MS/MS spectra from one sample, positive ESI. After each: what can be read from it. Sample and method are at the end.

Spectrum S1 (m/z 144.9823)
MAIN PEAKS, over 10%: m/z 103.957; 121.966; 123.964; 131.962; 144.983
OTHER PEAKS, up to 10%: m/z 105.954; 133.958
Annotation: Reads as inorganic or metal-containing ion. Estimated probability 0.80. Retention 874 s.

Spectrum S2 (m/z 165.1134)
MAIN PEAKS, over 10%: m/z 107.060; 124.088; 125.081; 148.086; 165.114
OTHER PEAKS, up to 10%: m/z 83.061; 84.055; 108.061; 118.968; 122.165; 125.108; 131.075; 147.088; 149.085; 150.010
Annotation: Composition C8H13N4+; not identified further. This scan alone may not settle the call. Retention 876 s.

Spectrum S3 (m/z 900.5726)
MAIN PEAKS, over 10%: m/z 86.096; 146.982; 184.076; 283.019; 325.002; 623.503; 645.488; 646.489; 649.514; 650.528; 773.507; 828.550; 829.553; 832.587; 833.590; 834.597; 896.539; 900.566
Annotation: Fragments with one fitting formula: 86.096 C5H12N+. Formula: undetermined. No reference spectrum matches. Retention 876 s.

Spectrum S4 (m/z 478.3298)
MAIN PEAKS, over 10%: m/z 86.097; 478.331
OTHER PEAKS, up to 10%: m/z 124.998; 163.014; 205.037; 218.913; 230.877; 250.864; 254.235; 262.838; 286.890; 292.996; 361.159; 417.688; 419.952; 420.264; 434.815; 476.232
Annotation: Ion formula probably C24H49NO6P+. Retention 879 s.

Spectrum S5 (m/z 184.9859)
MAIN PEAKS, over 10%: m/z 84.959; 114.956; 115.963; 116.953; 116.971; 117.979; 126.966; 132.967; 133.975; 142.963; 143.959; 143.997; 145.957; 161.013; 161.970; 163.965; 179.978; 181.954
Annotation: Reads as inorganic or metal-containing ion. Estimated probability 0.80. Retention 882 s.

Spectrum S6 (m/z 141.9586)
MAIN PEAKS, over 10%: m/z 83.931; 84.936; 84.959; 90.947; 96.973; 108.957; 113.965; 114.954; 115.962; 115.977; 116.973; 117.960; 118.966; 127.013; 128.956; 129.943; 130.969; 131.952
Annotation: Reads as inorganic or metal-containing ion. Estimated probability 0.65. Retention 882 s.

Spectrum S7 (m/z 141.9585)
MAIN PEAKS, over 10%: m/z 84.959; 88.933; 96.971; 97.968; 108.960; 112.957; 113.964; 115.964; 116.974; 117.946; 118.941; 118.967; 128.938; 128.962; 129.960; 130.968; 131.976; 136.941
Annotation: Reads as inorganic or metal-containing ion. Estimated probability 0.65. Retention 883 s.

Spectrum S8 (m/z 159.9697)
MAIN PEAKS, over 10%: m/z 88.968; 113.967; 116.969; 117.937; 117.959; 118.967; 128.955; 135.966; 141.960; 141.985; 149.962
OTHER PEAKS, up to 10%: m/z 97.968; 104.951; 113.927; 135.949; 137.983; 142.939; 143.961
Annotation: Ion formula probably C4H2NO4S+. This scan alone may not settle the call. Retention 883 s.

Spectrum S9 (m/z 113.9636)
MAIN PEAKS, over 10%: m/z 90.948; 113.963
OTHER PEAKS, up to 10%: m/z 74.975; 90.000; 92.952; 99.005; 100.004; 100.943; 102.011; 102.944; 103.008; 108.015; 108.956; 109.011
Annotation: Likely iron adduct ion: FeC2H4NO+. This scan alone may not settle the call. Estimated probability 0.95. Retention 884 s.

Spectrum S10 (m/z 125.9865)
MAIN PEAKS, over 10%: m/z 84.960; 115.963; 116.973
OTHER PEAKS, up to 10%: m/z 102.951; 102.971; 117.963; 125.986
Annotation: Reads as inorganic or metal-containing ion. Estimated probability 0.80. Retention 884 s.

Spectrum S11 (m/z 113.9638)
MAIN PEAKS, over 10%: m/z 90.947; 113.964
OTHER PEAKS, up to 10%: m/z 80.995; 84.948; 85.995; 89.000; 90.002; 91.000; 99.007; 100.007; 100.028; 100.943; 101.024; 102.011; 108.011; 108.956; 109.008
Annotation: Likely iron adduct ion: FeC2H4NO+. This scan alone may not settle the call. Estimated probability 0.95. Retention 885 s.

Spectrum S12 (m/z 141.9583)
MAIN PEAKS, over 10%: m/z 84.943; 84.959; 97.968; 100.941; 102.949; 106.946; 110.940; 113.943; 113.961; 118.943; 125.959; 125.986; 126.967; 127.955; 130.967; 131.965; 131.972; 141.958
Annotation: Reads as inorganic or metal-containing ion. Estimated probability 0.65. Retention 885 s.

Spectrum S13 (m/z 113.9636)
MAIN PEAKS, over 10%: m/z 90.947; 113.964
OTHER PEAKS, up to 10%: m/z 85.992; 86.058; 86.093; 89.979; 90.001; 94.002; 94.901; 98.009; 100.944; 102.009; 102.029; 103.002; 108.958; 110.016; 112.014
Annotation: Reads as inorganic or metal-containing ion. Estimated probability 0.80. Retention 886 s.

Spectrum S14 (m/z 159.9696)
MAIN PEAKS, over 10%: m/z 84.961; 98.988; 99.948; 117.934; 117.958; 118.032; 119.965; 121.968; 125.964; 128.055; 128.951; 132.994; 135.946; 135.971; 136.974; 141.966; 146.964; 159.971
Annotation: Reads as inorganic or metal-containing ion. Estimated probability 0.65. Retention 886 s.

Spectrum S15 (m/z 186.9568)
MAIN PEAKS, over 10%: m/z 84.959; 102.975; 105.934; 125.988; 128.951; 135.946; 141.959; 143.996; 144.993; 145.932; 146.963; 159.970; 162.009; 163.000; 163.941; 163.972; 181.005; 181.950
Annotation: Reads as inorganic or metal-containing ion. Estimated probability 0.80. Retention 887 s.

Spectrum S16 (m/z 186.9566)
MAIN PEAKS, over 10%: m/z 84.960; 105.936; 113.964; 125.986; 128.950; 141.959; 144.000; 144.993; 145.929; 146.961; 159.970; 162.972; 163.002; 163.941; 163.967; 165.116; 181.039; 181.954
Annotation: Reads as inorganic or metal-containing ion. Estimated probability 0.80. Retention 889 s.

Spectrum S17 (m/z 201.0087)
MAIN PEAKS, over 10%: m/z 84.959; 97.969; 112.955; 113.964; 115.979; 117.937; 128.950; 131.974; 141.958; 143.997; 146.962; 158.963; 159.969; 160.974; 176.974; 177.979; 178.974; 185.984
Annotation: Reads as inorganic or metal-containing ion. Estimated probability 0.80. Retention 889 s.

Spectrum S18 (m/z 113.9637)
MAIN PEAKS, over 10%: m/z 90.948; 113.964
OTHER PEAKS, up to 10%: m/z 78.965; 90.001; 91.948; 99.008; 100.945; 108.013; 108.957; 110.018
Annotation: Reads as inorganic or metal-containing ion. Estimated probability 0.80. Retention 890 s.

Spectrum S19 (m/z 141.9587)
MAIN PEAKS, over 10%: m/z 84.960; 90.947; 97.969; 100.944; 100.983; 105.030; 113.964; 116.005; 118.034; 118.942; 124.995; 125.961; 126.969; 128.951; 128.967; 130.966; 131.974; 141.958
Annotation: Reads as inorganic or metal-containing ion. Estimated probability 0.65. Retention 890 s.

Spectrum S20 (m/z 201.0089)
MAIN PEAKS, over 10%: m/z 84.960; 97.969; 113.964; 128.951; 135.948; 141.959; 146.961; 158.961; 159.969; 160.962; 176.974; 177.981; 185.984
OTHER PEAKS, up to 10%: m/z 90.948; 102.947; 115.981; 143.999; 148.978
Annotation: Reads as inorganic or metal-containing ion. Estimated probability 0.80. Retention 891 s.

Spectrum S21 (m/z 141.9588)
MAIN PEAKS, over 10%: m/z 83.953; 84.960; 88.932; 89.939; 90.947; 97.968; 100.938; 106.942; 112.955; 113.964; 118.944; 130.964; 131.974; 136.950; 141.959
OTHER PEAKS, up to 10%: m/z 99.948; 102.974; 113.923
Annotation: Reads as inorganic or metal-containing ion. Estimated probability 0.80. Retention 891 s.

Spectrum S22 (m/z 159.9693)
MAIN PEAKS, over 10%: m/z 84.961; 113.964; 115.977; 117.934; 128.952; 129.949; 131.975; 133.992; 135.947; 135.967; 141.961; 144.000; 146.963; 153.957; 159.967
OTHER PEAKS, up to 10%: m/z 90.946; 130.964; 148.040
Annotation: Reads as inorganic or metal-containing ion. Estimated probability 0.80. Retention 891 s.

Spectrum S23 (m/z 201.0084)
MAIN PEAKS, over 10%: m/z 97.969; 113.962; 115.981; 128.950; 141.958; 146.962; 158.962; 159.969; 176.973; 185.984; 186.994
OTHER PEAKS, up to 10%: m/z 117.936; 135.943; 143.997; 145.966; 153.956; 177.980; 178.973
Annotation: Reads as inorganic or metal-containing ion. Estimated probability 0.80. Retention 891 s.

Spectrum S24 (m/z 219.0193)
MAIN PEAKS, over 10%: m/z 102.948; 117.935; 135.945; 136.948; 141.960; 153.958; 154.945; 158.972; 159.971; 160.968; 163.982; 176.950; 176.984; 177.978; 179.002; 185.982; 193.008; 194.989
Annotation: Reads as inorganic or metal-containing ion. Estimated probability 0.65. Retention 892 s.

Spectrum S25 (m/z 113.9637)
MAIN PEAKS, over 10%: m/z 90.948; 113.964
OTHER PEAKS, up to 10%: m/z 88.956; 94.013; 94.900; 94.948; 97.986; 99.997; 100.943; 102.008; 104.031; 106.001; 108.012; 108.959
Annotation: Likely iron adduct ion: FeC2H4NO+. Estimated probability 0.96. Retention 892 s.

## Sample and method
Sample origin: Homo sapiens
Instrument: maXis 4G
Study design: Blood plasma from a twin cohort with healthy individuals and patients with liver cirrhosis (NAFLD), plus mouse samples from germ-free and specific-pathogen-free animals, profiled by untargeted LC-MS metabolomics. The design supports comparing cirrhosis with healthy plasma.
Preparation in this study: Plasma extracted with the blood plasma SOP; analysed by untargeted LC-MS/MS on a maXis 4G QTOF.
Clinical group: healthy
Material: blood plasma
Dataset: Nobel twin study blood plasma
Repository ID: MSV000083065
